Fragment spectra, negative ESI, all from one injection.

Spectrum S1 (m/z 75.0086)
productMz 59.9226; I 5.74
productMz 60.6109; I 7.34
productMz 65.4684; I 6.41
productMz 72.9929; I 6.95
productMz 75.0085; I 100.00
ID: The ion is C2H3O3-. This ion alone may not settle the call. Observed at 357 s. Energy setting: 35.

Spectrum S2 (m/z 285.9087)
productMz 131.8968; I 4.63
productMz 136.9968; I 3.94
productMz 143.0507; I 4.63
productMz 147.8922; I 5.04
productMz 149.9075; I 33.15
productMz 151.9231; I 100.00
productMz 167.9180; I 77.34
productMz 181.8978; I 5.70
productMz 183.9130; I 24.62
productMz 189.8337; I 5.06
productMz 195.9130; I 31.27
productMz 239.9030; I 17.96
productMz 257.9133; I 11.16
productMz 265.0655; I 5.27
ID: Reads as inorganic or metal-containing ion. Observed at 358 s. Energy setting: 35.

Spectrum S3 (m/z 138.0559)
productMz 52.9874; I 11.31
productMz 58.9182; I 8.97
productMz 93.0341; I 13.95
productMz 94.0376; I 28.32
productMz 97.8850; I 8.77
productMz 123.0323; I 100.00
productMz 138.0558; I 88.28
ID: Best ion formula, uncertain: C7H8NO2-. Observed at 360 s. Energy setting: 35.
Fragment ions: 93.0341 C6H5O- (loss of CH3NO); 123.0323 C6H5NO2-•; 138.0558 C7H8NO2- (precursor)

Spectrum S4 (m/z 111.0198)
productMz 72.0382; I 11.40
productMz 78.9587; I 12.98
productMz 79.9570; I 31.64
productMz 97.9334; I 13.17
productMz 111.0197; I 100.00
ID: Reads as inorganic or metal-containing ion. Observed at 361 s. Energy setting: 35.

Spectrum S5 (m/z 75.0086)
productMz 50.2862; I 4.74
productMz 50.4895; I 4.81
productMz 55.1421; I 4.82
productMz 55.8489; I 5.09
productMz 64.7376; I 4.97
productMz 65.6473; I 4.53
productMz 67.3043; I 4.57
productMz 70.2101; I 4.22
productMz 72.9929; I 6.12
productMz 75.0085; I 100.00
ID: The ion is C2H3O3-. A better scan would help confirm this. Observed at 362 s. Energy setting: 35.

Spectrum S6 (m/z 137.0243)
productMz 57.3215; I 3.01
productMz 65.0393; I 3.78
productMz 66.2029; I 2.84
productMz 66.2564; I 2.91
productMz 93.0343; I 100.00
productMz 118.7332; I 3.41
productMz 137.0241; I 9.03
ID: Ion C7H5O3-, likely [M-H]- of C7H6O3; structure open. Observed at 362 s. Energy setting: 35.
Fragment ions: 93.0343 C6H5O- (loss of CO2); 137.0241 C7H5O3- (precursor)
Candidates for C7H6O3 [M-H]-, with the chance of each: Salicylic acid, O=C(O)c1ccccc1O: 0.27; 4-Hydroxybenzoic acid, O=C(O)c1ccc(O)cc1: 0.13; 5-oxocyclohexa-1,3-diene-1-carboxylic acid, O=C1C=CC=C(C(=O)O)C1: 0.04; something else: 0.56

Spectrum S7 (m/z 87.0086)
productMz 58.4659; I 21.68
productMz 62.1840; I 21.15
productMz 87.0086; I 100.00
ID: The ion is C3H3O3-. May be an in-source fragment. Observed at 366 s. Energy setting: 35.

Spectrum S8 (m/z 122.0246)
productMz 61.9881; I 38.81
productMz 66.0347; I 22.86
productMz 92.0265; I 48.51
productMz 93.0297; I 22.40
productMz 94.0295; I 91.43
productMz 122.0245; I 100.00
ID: Mass differences fit CO to 94.0295. Observed at 366 s. Energy setting: 35.

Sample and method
Sample origin: Homo sapiens
Instrument: Thermo Fusion Tribrid Orbitrap
Material: colon biopsy
Treatment: before FMT-AID
Clinical group: ulcerative colitis
Sample metadata: sample source: Biopsy; chromatography: Reversed phase; ACQUITY UPLC CSH C18 (100 x 1 mm, 1.7 um)
Project: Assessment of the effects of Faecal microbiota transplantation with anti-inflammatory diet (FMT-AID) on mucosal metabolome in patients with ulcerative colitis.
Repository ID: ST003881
